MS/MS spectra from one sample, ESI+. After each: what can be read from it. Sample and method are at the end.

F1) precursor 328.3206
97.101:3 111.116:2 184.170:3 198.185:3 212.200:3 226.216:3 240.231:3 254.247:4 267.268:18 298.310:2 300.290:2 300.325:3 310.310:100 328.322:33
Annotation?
[M+H]+ of C20H41NO2; a weak lead is NAE 18:0, CCCCCCCCCCCCCCCCCC(=O)NCCO or something close to it. It comes off at 1682 s.
Assigned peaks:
m/z 328.322 precursor
m/z 310.310 C20H40NO+ (H2O lost)
m/z 267.268 C18H35O+ (C2H7NO lost)
m/z 254.247 C16H32NO+ (C4H10O lost)
Candidates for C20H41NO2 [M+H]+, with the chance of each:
NAE 18:0, CCCCCCCCCCCCCCCCCC(=O)NCCO (0.18)
N-(hydroxymethyl)-N-methyloctadecanamide, CCCCCCCCCCCCCCCCCC(=O)N(C)CO (0.07)
something else (0.75)

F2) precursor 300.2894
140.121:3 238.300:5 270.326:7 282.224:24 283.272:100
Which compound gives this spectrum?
Ion formula probably C18H38NO2+. Much of the strong signal is not assigned to this ion. It comes off at 1799 s.

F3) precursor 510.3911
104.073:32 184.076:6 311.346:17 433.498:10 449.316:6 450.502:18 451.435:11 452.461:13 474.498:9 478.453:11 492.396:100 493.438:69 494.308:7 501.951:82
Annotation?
Ion formula probably C26H57NO6P+. Much of the strong signal is not assigned to this ion. It comes off at 1680 s.

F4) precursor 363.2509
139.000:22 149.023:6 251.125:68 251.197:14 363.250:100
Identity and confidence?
Likely Bis(2-ethylhexyl), CCCCC(CC)COC(=O)C=CC(=O)OCC(CC)CCCC or a close isomer (C20H36O4, [M+Na]+). It comes off at 1822 s.
Assigned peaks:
m/z 363.250 precursor
m/z 251.197 C14H28NaO2+
m/z 251.125 C12H20NaO4+
m/z 139.000 C4H4NaO4+
Candidates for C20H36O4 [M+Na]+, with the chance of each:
Bis(2-ethylhexyl), CCCCC(CC)COC(=O)C=CC(=O)OCC(CC)CCCC (0.38)
2-Butenedioic acid (2Z)-, dioctyl ester, CCCCCCCCOC(=O)C=CC(=O)OCCCCCCCC (0.07)
bis(6-methylheptyl) (Z)-but-2-enedioate, CC(C)CCCCCOC(=O)C=CC(=O)OCCCCCC(C)C (0.03)
something else (0.52)

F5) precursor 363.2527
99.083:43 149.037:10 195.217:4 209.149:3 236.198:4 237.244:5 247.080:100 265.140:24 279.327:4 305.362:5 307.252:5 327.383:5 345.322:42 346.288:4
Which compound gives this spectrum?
Ion formula probably C22H35O4+. Much of the strong signal is not assigned to this ion. It comes off at 1692 s.

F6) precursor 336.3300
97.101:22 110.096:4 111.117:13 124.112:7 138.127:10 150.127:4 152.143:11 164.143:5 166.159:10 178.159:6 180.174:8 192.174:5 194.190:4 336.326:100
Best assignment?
Small ions: 124.112 C8H14N+, 111.117 C8H15+, 110.096 C7H12N+, 97.101 C7H13+. No formula scored well. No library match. It comes off at 1804 s.

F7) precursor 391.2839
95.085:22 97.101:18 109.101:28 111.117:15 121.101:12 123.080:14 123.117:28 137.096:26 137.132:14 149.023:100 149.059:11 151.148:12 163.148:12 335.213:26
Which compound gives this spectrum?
Ion formula probably C24H39O4+. It comes off at 1740 s.
Assigned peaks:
m/z 163.148 C12H19+
m/z 151.148 C11H19+
m/z 149.059 C9H9O2+
m/z 149.023 C8H5O3+
m/z 137.132 C10H17+
m/z 137.096 C9H13O+
m/z 123.117 C9H15+
m/z 123.080 C8H11O+
m/z 121.101 C9H13+
m/z 111.117 C8H15+
m/z 109.101 C8H13+
m/z 97.101 C7H13+
m/z 95.085 C7H11+

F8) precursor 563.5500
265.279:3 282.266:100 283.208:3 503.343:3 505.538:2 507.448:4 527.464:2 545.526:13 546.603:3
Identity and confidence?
Ion formula probably C36H71N2O2+. This scan alone may not settle the call. It comes off at 1655 s.

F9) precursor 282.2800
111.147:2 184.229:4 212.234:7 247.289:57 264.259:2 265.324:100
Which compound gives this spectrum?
Composition C18H36NO+; not identified further. This scan alone may not settle the call. Much of the strong signal is not assigned to this ion. It comes off at 1698 s.

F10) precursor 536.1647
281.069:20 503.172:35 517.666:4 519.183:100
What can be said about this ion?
Reads as siloxane background ion. This scan alone may not settle the call. It comes off at 1776 s.

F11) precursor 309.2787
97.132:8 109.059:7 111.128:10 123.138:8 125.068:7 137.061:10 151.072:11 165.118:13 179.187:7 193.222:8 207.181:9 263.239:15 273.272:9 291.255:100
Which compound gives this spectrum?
Ion formula probably C20H37O2+. Much of the strong signal is not assigned to this ion. It comes off at 1715 s.

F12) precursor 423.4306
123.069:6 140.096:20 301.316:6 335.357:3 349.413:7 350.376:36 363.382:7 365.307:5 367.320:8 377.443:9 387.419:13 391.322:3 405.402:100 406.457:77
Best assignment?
Composition C27H55N2O+; not identified further. This scan alone may not settle the call. Much of the strong signal is not assigned to this ion. It comes off at 1789 s.

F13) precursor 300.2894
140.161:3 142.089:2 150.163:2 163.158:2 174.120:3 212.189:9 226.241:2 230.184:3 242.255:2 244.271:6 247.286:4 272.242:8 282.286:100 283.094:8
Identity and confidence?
Composition C18H38NO2+; not identified further. It comes off at 1685 s.

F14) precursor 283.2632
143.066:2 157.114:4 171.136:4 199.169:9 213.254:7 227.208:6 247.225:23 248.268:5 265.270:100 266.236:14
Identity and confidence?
Ion formula probably C18H35O2+. Much of the strong signal is not assigned to this ion. It comes off at 1697 s.

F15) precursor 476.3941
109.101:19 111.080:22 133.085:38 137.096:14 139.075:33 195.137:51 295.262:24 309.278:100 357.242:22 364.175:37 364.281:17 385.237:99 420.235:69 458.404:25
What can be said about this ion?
C26H54NO6+; most likely C26H50O6 as [M+NH4]+. No structure assigned. It comes off at 1712 s.

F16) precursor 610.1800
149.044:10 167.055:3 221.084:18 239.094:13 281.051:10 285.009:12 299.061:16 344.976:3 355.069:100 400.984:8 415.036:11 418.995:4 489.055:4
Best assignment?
Reads as siloxane background ion. This scan alone may not settle the call. It comes off at 1758 s.

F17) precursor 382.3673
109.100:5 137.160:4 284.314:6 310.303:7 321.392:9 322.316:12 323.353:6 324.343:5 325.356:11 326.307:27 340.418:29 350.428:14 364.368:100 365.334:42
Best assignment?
Ion formula probably C24H48NO2+. It comes off at 1774 s.

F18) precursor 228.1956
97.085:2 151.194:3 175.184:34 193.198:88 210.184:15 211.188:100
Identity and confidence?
Ion formula probably C13H26NO2+. Much of the strong signal is not assigned to this ion. It comes off at 1707 s.

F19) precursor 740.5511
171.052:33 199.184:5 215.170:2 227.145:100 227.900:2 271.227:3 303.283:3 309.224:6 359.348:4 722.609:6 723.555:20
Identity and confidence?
Composition C38H78NO12+; not identified further. This scan alone may not settle the call. It comes off at 1660 s.

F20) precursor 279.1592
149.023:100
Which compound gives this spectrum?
[M+H]+ of C16H22O4; a weak lead is Dibutyl phthalate, CCCCOC(=O)c1ccccc1C(=O)OCCCC or something close to it. Likely class: Benzene and substituted derivatives. It comes off at 1763 s.
Assigned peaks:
m/z 149.023 C8H5O3+
Candidates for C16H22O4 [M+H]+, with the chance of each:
Dibutyl phthalate, CCCCOC(=O)c1ccccc1C(=O)OCCCC (0.52)
Diisobutyl phthalate, CC(C)COC(=O)c1ccccc1C(=O)OCC(C)C (0.07)
MEHP, CCCCC(CC)COC(=O)c1ccccc1C(=O)O (0.05)
something else (0.36)

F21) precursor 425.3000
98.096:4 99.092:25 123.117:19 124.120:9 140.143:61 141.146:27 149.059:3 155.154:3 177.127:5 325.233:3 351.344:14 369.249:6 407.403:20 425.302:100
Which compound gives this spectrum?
Small ions: 140.143 C9H18N+, 123.117 C9H15+, 99.092 C5H11N2+, 98.096 C6H12N+. No formula scored well. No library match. It comes off at 1790 s.

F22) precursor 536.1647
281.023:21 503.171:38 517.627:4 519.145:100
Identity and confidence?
Reads as siloxane background ion. This scan alone may not settle the call. It comes off at 1710 s.

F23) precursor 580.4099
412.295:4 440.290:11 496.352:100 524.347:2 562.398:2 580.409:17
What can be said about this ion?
Ion formula probably C35H54N3O4+. It comes off at 1689 s.
Assigned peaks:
m/z 580.409 precursor
m/z 496.352 C30H46N3O3+ (C5H8O lost)
m/z 440.290 C26H38N3O3+

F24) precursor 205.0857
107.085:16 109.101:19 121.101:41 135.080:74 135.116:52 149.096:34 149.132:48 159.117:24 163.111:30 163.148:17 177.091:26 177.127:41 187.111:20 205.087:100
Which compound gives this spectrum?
Composition C12H13O3+; not identified further. It comes off at 1779 s.

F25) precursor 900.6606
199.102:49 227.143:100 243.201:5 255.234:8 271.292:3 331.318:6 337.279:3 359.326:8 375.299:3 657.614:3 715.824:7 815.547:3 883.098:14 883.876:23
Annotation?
C46H94NO15+; most likely C46H90O15 as [M+NH4]+. No structure assigned. This scan alone may not settle the call. It comes off at 1819 s.
Assigned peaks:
m/z 331.318 C20H43O3+
m/z 227.143 C16H19O+
Candidates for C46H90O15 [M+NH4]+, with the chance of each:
CCCCCCCCCCCC(=O)OCCOCCOCCOCCOCCOCCOCCOCCOCCOCCOCCOCCOC(=O)CCCCCCCCC (0.39)
CCCCCCCCCCCCCC(=O)OCCOCCOCCOCCOCCOCCOCCOCCOCCOCCOCCOCCOC(=O)CCCCCCC (in silico) (0.06)
something else (0.55)

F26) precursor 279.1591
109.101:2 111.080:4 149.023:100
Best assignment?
[M+H]+ of C16H22O4; a weak lead is Dibutyl phthalate, CCCCOC(=O)c1ccccc1C(=O)OCCCC or something close to it. Likely class: Benzene and substituted derivatives. It comes off at 1697 s.
Assigned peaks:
m/z 149.023 C8H5O3+
m/z 111.080 C7H11O+
Candidates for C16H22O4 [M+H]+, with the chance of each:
Dibutyl phthalate, CCCCOC(=O)c1ccccc1C(=O)OCCCC (0.52)
Diisobutyl phthalate, CC(C)COC(=O)c1ccccc1C(=O)OCC(C)C (0.07)
MEHP, CCCCC(CC)COC(=O)c1ccccc1C(=O)O (0.05)
something else (0.36)

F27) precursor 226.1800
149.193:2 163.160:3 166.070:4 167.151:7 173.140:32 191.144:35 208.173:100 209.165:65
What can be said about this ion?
Composition C13H24NO2+; not identified further. This scan alone may not settle the call. Much of the strong signal is not assigned to this ion. It comes off at 1714 s.

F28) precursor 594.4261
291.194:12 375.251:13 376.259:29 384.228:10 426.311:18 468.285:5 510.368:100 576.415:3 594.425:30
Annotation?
Ranked ion formulas (unconfirmed): C36H56N3O4+ (score 0.27, explains 97%). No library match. It comes off at 1732 s.

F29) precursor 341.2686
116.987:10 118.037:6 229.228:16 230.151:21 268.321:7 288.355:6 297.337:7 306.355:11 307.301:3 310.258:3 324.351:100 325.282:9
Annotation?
Ion formula probably C20H37O4+. This ion alone may not settle the call. Much of the strong signal is not assigned to this ion. It comes off at 1813 s.

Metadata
Species: Homo sapiens
Instrument: LTQ Orbitrap Velos
Sample metadata: time: 24 h; method: lipidomics LC-MS/MS, HSST3 column, positive mode; treatment: icMERS-CoV infection; material: primary lung fibroblasts
Title: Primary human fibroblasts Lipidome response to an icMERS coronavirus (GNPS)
